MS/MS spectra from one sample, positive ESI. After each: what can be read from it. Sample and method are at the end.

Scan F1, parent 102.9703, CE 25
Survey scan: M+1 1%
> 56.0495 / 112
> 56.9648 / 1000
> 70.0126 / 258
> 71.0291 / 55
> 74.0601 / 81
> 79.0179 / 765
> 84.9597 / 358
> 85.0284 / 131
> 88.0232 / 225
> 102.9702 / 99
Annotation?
Mass differences fit H2O to 84.9597, CH2O2 to 56.9648. Observed at 85 s.

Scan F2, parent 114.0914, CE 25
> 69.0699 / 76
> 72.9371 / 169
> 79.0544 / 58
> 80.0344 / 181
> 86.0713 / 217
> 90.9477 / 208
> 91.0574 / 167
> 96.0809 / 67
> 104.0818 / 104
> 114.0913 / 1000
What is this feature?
Best ion formula, uncertain: C6H12NO+. The spectrum may be mixed. Observed at 98 s.

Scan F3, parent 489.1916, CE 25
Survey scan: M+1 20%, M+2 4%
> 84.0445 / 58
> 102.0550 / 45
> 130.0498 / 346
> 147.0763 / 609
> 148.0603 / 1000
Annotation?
Low-mass fragments fit 147.0763 C5H11N2O3+, 130.0498 C5H8NO3+, 84.0445 C4H6NO+. Observed at 106 s.

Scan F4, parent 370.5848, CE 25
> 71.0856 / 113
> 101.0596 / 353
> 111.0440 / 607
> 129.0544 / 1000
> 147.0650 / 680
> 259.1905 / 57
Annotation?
Low-mass fragments fit 129.0544 C6H9O3+, 111.0440 C6H7O2+, 101.0596 C5H9O2+, 71.0856 C5H11+. The spectrum may be mixed. Observed at 103 s.

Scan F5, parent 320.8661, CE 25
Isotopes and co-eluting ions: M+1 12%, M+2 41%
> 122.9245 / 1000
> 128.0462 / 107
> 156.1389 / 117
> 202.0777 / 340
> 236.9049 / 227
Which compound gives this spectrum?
Reads as inorganic or metal-containing ion. A better scan would help confirm this. Estimated probability 0.78. Observed at 92 s.

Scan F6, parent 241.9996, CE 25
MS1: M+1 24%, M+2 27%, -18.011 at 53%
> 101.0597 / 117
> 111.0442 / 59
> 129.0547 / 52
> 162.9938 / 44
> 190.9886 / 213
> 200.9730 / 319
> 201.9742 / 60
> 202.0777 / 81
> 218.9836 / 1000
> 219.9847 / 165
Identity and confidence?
Reads as inorganic or metal-containing ion. Estimated probability 0.80. Observed at 87 s.

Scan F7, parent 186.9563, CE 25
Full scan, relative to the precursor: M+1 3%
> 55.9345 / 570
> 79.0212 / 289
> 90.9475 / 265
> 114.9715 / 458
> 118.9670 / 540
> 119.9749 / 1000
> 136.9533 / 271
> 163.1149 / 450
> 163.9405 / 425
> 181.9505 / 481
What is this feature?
Reads as inorganic or metal-containing ion. Estimated probability 0.80. Observed at 100 s.

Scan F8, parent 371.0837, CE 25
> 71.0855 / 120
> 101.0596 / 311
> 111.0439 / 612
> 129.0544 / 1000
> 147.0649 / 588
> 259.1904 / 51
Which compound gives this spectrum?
Formula candidates: C13H15N4O9+ 0.43; C16H14F3N2O5+ 0.24. Low-mass fragments fit 129.0544 C6H9O3+, 111.0439 C6H7O2+, 101.0596 C5H9O2+, 71.0855 C5H11+. The spectrum may be mixed. Observed at 101 s.

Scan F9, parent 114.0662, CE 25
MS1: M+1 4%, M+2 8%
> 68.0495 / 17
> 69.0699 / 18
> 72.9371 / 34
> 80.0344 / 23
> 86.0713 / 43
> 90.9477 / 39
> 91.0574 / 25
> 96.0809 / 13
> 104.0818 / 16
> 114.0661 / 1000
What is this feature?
Tentatively Creatinine, CN1CC(=O)NC1=N (C4H7N3O, [M+H]+). Observed at 97 s.

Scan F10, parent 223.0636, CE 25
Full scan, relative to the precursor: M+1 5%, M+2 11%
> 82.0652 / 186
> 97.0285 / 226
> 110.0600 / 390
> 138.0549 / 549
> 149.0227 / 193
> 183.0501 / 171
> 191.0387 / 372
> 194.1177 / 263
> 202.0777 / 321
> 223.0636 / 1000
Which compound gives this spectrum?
Low-mass fragments fit 110.0600 C6H8NO+, 82.0652 C5H8N+. Observed at 101 s.

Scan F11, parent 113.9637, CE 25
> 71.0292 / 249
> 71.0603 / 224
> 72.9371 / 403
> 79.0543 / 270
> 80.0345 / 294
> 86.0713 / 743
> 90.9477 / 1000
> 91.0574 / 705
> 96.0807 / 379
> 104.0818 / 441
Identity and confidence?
Not annotated. The spectrum may be mixed. Observed at 97 s.

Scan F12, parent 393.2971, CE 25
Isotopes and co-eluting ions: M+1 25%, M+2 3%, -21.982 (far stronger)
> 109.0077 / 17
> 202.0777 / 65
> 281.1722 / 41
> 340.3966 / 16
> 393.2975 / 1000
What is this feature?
Best ion formula, uncertain: C22H42NaO4+. Observed at 90 s.

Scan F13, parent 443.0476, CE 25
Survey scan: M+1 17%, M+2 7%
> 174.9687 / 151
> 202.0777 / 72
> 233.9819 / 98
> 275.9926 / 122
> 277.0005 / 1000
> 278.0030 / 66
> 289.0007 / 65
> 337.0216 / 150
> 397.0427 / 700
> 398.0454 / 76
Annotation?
Mass differences fit CH2O2 to 397.0427. Observed at 104 s.

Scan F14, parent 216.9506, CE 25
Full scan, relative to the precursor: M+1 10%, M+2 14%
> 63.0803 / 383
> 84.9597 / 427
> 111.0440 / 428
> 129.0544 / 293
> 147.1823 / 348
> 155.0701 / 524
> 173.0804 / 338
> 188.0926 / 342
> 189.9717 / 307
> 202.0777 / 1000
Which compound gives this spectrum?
Reads as inorganic or metal-containing ion. A better scan would help confirm this. Estimated probability 0.78. Observed at 87 s.

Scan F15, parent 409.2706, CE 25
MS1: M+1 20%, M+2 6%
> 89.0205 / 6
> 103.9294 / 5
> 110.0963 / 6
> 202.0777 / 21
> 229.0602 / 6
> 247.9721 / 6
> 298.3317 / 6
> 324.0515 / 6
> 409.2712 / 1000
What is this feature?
Best ion formula, uncertain: C22H42KO4+. This ion alone may not settle the call. Observed at 91 s.

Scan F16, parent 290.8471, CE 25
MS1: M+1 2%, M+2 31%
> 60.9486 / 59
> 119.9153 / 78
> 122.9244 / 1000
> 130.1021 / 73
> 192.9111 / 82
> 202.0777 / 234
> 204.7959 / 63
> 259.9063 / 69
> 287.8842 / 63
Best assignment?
Reads as inorganic or metal-containing ion. Estimated probability 0.65. Observed at 93 s.

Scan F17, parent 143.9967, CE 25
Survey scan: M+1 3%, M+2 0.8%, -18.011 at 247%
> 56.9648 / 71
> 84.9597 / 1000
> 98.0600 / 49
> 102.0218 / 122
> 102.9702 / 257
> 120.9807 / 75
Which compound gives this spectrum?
Likely calcium adduct ion: CaC4H5N2Na+. Estimated probability 0.80. Observed at 84 s.

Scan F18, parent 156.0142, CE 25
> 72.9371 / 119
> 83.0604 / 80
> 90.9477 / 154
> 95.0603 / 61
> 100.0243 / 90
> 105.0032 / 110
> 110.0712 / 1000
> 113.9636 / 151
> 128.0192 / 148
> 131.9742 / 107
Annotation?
Unassigned. The spectrum may be mixed. Observed at 85 s.

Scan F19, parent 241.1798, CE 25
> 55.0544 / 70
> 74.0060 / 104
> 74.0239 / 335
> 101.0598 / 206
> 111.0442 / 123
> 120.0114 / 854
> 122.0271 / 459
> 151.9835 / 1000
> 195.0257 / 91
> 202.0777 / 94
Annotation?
Ion formula C14H25O3+; adduct and structure open. This ion alone may not settle the call. Much of the strong signal is not assigned to this ion. The spectrum may be mixed. Observed at 103 s.

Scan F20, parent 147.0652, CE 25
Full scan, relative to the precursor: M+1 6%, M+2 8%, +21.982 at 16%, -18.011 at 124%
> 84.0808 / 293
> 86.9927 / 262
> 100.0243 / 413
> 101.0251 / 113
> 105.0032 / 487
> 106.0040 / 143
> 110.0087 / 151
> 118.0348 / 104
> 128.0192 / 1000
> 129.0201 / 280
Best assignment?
Low-mass fragments fit 84.0808 C5H10N+. Possible markers: 84.0808 (lysine or pipecolate immonium). Observed at 87 s.

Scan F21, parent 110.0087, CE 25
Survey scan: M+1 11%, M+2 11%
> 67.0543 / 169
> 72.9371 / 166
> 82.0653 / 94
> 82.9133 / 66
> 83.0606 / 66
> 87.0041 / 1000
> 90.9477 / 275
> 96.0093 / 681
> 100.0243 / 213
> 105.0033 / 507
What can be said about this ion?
Likely magnesium adduct ion: MgC3H4NO2+. A better scan would help confirm this. Estimated probability 0.81. Observed at 84 s.

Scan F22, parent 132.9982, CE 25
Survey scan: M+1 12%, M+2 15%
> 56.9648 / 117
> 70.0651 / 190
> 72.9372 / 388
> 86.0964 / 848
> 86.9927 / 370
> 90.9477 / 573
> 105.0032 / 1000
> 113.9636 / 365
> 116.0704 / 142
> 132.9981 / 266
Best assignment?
Mass differences fit CO to 105.0032, CH2O2 to 86.9927. Observed at 86 s.

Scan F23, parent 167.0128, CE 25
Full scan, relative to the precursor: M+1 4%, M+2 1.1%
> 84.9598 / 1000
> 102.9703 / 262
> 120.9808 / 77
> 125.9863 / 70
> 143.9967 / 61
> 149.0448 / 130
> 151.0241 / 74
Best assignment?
Likely calcium adduct ion: CaC5H7N2O2+. Estimated probability 0.51. Observed at 85 s.

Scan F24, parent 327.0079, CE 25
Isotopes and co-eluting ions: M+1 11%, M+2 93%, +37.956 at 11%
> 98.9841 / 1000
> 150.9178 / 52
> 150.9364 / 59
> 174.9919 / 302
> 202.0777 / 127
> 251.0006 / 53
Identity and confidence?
Best ion formula, uncertain: C9H19Cl3O4P+. Estimated probability 0.80. Observed at 96 s.
Ranked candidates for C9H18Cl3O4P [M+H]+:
  Tris(2-chloropropyl) phosphate, CC(Cl)COP(=O)(OCC(C)Cl)OCC(C)Cl: 0.19
  Tris(1-chloro-2-propyl)phosphate, CC(CCl)OP(=O)(OC(C)CCl)OC(C)CCl: 0.17
  bis(1-chloropropan-2-yl) 2-chloropropyl phosphate, CC(Cl)COP(=O)(OC(C)CCl)OC(C)CCl: 0.06
  1-chloropropan-2-yl bis(2-chloropropyl) phosphate, CC(Cl)COP(=O)(OCC(C)Cl)OC(C)CCl: 0.04
  Tris(3-chloropropyl) phosphate, O=P(OCCCCl)(OCCCCl)OCCCCl: 0.04
  none of these: 0.50

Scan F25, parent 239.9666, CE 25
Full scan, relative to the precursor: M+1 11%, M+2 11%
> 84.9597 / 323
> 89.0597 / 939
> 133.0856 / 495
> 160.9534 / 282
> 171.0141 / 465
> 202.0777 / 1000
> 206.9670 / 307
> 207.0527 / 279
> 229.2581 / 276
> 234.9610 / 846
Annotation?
Reads as inorganic or metal-containing ion. A better scan would help confirm this. Estimated probability 0.78. Observed at 86 s.

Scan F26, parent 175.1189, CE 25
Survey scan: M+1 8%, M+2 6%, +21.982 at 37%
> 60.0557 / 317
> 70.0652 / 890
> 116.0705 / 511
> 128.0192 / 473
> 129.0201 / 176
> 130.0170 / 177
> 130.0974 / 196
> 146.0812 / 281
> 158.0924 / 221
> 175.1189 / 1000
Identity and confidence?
Tentatively Arginine, NC(N)=NCCCC(N)C(=O)O (C6H14N4O2, [M+H]+). Likely class: Carboxylic acids and derivatives. Estimated probability 0.58. Observed at 91 s.
Fragment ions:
  175.1189 C6H15N4O2+ precursor
  158.0924 C6H12N3O2+ (NH3 lost)
  130.0974 C5H12N3O+ (CH3NO lost)
  116.0705 C5H10NO2+ (CH5N3 lost)
  70.0652 C4H8N+ (C2H7N3O2 lost)
Ranked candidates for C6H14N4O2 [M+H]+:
  Arginine, NC(N)=NCCCC(N)C(=O)O: 0.58
  none of these: 0.42

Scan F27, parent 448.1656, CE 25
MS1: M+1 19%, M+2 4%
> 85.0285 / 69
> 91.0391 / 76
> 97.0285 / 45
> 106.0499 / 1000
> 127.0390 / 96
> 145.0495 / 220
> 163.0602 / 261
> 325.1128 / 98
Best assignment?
Low-mass fragments fit 127.0390 C6H7O3+, 106.0499 C3H8NO3+, 91.0391 C3H7O3+, 85.0285 C4H5O2+. Observed at 106 s.

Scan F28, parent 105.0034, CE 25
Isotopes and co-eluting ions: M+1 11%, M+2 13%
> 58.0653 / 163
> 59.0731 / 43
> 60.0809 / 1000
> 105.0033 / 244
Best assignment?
No annotation. Observed at 95 s.

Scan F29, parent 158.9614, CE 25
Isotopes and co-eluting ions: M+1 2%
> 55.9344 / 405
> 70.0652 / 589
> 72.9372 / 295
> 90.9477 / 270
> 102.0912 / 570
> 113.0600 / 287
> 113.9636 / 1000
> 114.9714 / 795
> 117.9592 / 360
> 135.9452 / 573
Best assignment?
Reads as inorganic or metal-containing ion. A better scan would help confirm this. Estimated probability 0.78. Observed at 100 s.

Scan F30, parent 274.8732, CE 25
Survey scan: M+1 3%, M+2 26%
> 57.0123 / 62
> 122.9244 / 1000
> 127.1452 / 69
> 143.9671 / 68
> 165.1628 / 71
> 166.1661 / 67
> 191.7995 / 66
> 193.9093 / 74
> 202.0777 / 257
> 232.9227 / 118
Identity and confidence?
Reads as inorganic or metal-containing ion. A better scan would help confirm this. Estimated probability 0.78. Observed at 93 s.

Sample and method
Sample origin: Homo sapiens
Instrument: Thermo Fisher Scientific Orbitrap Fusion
Material: breast milk
Clinical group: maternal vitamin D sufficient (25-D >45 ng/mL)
Extract: methanol
Run details: vitamin d status: High; chromatography: Reversed phase; Phenomenex Luna C18 (100 mm x 1 mm, 3-micron, 100 angstrom Pore); sample source: Maternal Breast Milk MS Ionization
Study: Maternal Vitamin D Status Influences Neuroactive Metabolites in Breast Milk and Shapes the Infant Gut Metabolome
